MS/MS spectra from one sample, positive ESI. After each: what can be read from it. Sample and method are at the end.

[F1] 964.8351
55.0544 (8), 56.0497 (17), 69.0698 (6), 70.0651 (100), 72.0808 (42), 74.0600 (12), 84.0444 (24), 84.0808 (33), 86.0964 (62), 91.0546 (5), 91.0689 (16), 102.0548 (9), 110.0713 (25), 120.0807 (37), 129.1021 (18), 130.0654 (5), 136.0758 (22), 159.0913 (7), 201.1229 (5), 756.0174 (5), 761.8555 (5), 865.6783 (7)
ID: Small ions: 159.0913 C10H11N2+, 136.0758 C8H10NO+, 129.1021 C6H13N2O+, 120.0807 C8H10N+, 110.0713 C5H8N3+, 102.0548 C4H8NO2+, 91.0546 C7H7+, 86.0964 C5H12N+, 84.0808 C5H10N+, 84.0444 C4H6NO+, 74.0600 C3H8NO+, 72.0808 C4H10N+, 70.0651 C4H8N+, 69.0698 C5H9+, 56.0497 C3H6N+, 55.0544 C4H7+. Often a marker: 136.0758 (tyrosine immonium), 120.0807 (phenylalanine immonium), 110.0713 (histidine immonium); isomers are possible. No formula scored well. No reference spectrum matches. Retention time: 5.4 min.

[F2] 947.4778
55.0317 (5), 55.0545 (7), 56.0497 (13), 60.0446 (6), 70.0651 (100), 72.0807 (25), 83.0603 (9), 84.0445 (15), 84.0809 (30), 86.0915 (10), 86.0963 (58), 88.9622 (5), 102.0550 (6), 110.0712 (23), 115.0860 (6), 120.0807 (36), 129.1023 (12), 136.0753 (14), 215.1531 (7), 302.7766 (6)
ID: Small ions: 136.0753 C8H10NO+, 129.1023 C6H13N2O+, 120.0807 C8H10N+, 115.0860 C5H11N2O+, 110.0712 C5H8N3+, 102.0550 C4H8NO2+, 86.0963 C5H12N+, 84.0809 C5H10N+, 84.0445 C4H6NO+, 83.0603 C4H7N2+, 72.0807 C4H10N+, 70.0651 C4H8N+, 60.0446 C2H6NO+, 56.0497 C3H6N+, 55.0545 C4H7+. Often a marker: 120.0807 (phenylalanine immonium), 110.0712 (histidine immonium), 86.0963 (leucine or isoleucine immonium); isomers are possible. No formula scored well. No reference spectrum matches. Retention time: 5.4 min.

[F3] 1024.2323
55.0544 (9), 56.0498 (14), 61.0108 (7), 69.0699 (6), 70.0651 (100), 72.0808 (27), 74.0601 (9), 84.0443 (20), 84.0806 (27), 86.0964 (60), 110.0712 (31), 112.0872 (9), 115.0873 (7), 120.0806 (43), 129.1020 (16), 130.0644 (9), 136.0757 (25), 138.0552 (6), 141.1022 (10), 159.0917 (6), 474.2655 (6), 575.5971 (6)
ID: Small ions: 159.0917 C10H11N2+, 141.1022 C7H13N2O+, 138.0552 C7H8NO2+, 136.0757 C8H10NO+, 130.0644 C9H8N+, 129.1020 C6H13N2O+, 120.0806 C8H10N+, 112.0872 C5H10N3+, 110.0712 C5H8N3+, 86.0964 C5H12N+, 84.0806 C5H10N+, 84.0443 C4H6NO+, 74.0601 C3H8NO+, 72.0808 C4H10N+, 70.0651 C4H8N+, 69.0699 C5H9+, 56.0498 C3H6N+, 55.0544 C4H7+. Often a marker: 136.0757 (tyrosine immonium), 120.0806 (phenylalanine immonium), 110.0712 (histidine immonium); isomers are possible. No formula scored well. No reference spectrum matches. Retention time: 5.4 min.

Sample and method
Species: Mus musculus
Acquired on: Q Exactive
Preparation in this study: Tissue and feces homogenized in PBS, extracted with cold 70% methanol, diluted 1:1 with internal standard; C18 UPLC (12 min gradient), Q Exactive positive mode data-dependent MS/MS.
Sample: extract: 70% methanol; material: kidney; genotype: Baat knockout
Project: BAAT knockout mouse metabolome
